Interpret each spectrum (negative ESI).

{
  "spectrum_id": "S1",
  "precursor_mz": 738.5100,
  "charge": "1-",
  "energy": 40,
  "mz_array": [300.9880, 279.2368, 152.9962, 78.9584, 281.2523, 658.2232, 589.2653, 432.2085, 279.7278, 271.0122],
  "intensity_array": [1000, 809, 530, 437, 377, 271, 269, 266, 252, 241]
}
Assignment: Ion formula C41H73NO8P-; adduct and structure open. A better scan would help confirm this. Much of the strong signal is not assigned to this ion. Retention 7.0 min.

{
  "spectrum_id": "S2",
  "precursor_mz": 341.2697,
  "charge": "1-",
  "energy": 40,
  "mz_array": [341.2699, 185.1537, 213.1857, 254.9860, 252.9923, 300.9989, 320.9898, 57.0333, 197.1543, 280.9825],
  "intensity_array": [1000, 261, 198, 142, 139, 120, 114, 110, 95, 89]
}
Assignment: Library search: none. No confident formula. The spectrum may be mixed. Retention 7.0 min.

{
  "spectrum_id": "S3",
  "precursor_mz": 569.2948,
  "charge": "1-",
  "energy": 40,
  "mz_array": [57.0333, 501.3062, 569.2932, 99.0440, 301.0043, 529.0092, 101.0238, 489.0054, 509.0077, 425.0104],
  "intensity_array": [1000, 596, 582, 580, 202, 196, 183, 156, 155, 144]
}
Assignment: Best ion formula, uncertain: C27H46NaO11-. Another ion of the same compound would help confirm this. The spectrum may be mixed. Retention 7.0 min.

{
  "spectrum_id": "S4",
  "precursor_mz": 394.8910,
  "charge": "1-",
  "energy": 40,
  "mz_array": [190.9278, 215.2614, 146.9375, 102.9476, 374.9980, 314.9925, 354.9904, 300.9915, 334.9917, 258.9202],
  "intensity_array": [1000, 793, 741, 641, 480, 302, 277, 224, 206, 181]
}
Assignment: Reads as inorganic or metal-containing ion. A better scan would help confirm this. Estimated probability 0.78. The spectrum may be mixed. Retention 7.0 min.

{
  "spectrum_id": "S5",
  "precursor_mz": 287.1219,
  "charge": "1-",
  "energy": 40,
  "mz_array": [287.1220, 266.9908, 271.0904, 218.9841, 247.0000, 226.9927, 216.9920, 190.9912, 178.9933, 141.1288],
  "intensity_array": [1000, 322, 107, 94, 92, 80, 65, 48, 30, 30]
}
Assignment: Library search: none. No confident formula. The spectrum may be mixed. Retention 7.0 min.

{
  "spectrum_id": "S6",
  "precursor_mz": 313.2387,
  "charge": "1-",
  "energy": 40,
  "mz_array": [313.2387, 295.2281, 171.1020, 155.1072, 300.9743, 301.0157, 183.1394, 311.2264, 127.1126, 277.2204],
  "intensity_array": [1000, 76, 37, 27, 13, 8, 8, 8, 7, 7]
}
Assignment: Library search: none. No confident formula. Retention 7.0 min.

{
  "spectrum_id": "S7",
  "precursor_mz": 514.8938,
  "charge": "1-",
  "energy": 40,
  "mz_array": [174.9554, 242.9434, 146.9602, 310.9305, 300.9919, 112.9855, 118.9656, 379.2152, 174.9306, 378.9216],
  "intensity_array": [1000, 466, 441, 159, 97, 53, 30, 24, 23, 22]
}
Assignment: Reads as inorganic or metal-containing ion. A better scan would help confirm this. Estimated probability 0.78. Retention 7.0 min.

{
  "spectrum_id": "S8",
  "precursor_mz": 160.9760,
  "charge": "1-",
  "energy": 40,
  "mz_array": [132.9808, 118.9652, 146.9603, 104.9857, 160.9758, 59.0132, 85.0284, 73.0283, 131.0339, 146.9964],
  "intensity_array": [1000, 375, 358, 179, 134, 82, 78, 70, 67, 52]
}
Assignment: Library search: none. No confident formula. Precursor loses CO to 132.9808, C2H2O to 118.9652. Retention 7.0 min.

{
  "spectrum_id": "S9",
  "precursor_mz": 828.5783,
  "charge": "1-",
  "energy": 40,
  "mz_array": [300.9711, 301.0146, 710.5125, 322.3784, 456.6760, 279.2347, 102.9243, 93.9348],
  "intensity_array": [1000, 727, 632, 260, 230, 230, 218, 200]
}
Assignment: Best ion formula, uncertain: C45H83NO10P-. Much of the strong signal is not assigned to this ion. Retention 7.0 min.

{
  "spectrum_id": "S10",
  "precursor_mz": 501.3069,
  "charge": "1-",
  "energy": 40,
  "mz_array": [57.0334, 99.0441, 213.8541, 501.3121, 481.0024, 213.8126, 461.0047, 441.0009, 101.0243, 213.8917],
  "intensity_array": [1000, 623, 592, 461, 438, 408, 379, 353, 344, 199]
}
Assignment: Best ion formula, uncertain: C26H45O9-. A better scan would help confirm this. Much of the strong signal is not assigned to this ion. The spectrum may be mixed. Retention 6.9 min.

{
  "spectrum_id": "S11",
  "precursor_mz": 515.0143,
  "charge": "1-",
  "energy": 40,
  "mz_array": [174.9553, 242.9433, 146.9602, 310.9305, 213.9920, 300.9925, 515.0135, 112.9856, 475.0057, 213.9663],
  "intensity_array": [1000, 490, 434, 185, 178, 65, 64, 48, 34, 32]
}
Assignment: Reads as inorganic or metal-containing ion. Estimated probability 0.80. The spectrum may be mixed. Retention 7.0 min.

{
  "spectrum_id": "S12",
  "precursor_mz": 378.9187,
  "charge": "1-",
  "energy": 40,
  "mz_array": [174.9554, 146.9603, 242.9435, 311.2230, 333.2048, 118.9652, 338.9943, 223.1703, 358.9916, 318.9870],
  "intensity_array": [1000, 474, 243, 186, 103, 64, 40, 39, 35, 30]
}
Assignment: Reads as inorganic or metal-containing ion. Estimated probability 0.80. Retention 7.0 min.

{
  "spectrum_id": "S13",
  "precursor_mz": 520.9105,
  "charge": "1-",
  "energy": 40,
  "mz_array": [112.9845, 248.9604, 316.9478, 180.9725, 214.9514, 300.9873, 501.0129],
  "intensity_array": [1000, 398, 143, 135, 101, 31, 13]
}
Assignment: Reads as inorganic or metal-containing ion. Estimated probability 0.80. Retention 7.0 min.

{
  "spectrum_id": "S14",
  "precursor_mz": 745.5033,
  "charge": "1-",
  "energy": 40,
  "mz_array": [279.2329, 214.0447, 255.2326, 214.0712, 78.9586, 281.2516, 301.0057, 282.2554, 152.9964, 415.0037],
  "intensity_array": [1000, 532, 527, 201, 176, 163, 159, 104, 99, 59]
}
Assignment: Ion formula C40H74O10P-; adduct and structure open. A better scan would help confirm this. Retention 7.0 min.

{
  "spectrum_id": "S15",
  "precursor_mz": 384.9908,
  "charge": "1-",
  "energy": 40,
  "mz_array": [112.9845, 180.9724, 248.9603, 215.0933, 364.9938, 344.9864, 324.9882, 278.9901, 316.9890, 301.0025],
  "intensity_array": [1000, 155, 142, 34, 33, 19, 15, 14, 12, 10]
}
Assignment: Reads as inorganic or metal-containing ion. Estimated probability 0.80. The spectrum may be mixed. Retention 6.9 min.

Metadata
Source: Triticum aestivum
Instrument: Thermo Q Exactive HF-X Orbitrap
Strain: Zhengmai 7698
Material: grain
Method: negative polarity, C18
Extract: 80% methanol
Run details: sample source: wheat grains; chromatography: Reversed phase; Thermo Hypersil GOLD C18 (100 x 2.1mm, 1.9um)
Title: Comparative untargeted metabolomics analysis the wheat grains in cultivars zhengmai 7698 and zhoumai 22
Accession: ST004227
